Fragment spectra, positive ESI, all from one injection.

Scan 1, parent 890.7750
67.0542:66[C5H7+] 69.0697:49[C5H9+] 81.0697:92[C6H9+] 83.0853:47[C6H11+] 93.0698:52[C7H9+] 95.0853:100[C7H11+] 109.1009:53[C8H13+] 121.1007:49[C9H13+] 261.2209:66[C18H29O+] 575.4991:49
What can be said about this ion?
Best ion formula, uncertain: C55H104NO7+. RT = 9.7 min

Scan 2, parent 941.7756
67.0541:4[C5H7+] 69.0698:4[C5H9+] 81.0697:10[C6H9+] 83.0853:5[C6H11+] 95.0852:8[C7H11+] 121.1011:4[C9H13+] 339.2492:22[C18H36NaO4+] 659.5190:28[C39H72NaO6+] 660.5239:7 941.7720:100[C57H106NaO8+ (precursor)]
Best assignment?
Best ion formula, uncertain: C57H106NaO8+. RT = 10.9 min

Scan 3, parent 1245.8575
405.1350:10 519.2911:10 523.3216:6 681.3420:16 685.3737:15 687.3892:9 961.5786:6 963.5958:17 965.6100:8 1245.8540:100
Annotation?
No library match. Formula: undetermined. RT = 10.7 min

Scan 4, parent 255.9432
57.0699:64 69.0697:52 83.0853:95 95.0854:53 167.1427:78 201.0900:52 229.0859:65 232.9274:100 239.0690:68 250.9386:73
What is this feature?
Likely inorganic or metal-containing ion. A better scan would help confirm this. Estimated probability 0.78. RT = 12.2 min

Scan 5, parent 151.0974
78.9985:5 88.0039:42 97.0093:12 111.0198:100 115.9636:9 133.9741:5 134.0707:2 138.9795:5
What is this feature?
Best ion formula, uncertain: C7H11N4+. Another ion of the same compound would help confirm this. Some main peaks are unassigned, so the spectrum may be mixed. RT = 12.1 min

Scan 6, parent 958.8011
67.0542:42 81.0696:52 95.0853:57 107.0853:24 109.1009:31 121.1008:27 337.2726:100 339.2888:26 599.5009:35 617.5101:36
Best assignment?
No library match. Formula: undetermined. Fragments with one fitting formula: 121.1008 C9H13+, 109.1009 C8H13+, 107.0853 C8H11+, 95.0853 C7H11+, 81.0696 C6H9+, 67.0542 C5H7+. RT = 9.9 min

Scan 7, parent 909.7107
67.0542:7[C5H7+] 71.0854:4[C5H11+] 81.0697:10[C6H9+] 83.0853:4[C6H11+] 95.0853:10[C7H11+] 109.1009:6[C8H13+] 335.2180:22[C18H32NaO4+] 629.4706:9 653.4710:15[C39H66NaO6+] 909.7108:100[C55H98NaO8+ (precursor)]
What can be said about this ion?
Best ion formula, uncertain: C55H98NaO8+. RT = 10.6 min

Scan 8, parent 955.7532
67.0542:6[C5H7+] 81.0696:9[C6H9+] 83.0853:5[C6H11+] 95.0854:9[C7H11+] 109.1009:4[C8H13+] 306.2779:8 353.2290:20[C18H34NaO5+] 673.4983:22[C39H70NaO7+] 674.4999:6 955.7523:100[C57H104NaO9+ (precursor)]
Which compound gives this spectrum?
Best ion formula, uncertain: C57H104NaO9+. RT = 10.1 min

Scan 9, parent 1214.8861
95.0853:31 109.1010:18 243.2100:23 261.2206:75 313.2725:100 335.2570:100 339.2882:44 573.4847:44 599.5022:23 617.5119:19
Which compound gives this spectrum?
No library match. Formula: undetermined. Fragments with one fitting formula: 109.1010 C8H13+, 95.0853 C7H11+. RT = 10.6 min

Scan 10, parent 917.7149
67.0542:16[C5H7+] 69.0698:8[C5H9+] 81.0697:22[C6H9+] 93.0697:11[C7H9+] 95.0853:21[C7H11+] 109.1010:10[C8H13+] 121.1007:8[C9H13+] 319.2236:10[C18H32NaO3+] 637.4778:26[C39H66NaO5+] 917.7172:100[C57H98NaO7+ (precursor)]
What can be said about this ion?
Likely formula C57H98O7 ([M+Na]+, ion C57H98NaO7+). Estimated probability 0.72. RT = 10.4 min

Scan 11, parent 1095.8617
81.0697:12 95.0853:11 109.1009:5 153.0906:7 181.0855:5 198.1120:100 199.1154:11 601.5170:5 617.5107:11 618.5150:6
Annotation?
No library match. Formula: undetermined. Fragments with one fitting formula: 109.1009 C8H13+, 95.0853 C7H11+, 81.0697 C6H9+. RT = 9.8 min

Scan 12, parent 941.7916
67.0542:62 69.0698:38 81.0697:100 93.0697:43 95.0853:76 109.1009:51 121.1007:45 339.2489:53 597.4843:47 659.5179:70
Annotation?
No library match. Formula: undetermined. Fragments with one fitting formula: 121.1007 C9H13+, 109.1009 C8H13+, 95.0853 C7H11+, 93.0697 C7H9+, 81.0697 C6H9+, 69.0698 C5H9+, 67.0542 C5H7+. RT = 10.5 min

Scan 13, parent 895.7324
67.0542:27[C5H7+] 81.0697:41[C6H9+] 93.0697:17[C7H9+] 95.0853:37[C7H11+] 109.1008:21[C8H13+] 121.1008:17[C9H13+] 599.5020:19[C39H67O4+] 613.4789:26 615.4948:19 895.7319:100[C55H100NaO7+ (precursor)]
Identity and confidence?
Best ion formula, uncertain: C55H100NaO7+. RT = 10.8 min

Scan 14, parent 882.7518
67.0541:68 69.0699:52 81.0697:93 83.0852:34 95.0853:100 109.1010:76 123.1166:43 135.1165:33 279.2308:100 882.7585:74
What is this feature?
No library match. Formula: undetermined. Fragments with one fitting formula: 135.1165 C10H15+, 123.1166 C9H15+, 109.1010 C8H13+, 95.0853 C7H11+, 83.0852 C6H11+, 81.0697 C6H9+, 69.0699 C5H9+, 67.0541 C5H7+. RT = 10.3 min

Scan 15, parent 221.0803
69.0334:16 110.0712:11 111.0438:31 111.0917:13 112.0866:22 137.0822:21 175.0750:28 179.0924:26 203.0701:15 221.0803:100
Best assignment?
Best ion formula, uncertain: C12H13O4+. A better scan would help confirm this. RT = 11.8 min

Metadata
Mass spectrometer: Q Exactive
Study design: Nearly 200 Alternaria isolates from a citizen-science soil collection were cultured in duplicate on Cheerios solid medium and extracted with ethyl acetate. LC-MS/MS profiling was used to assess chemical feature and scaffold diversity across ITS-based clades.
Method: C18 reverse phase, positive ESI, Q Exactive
Run type: blank
Study: Chemical and Genetic Fungal Diversity
Repository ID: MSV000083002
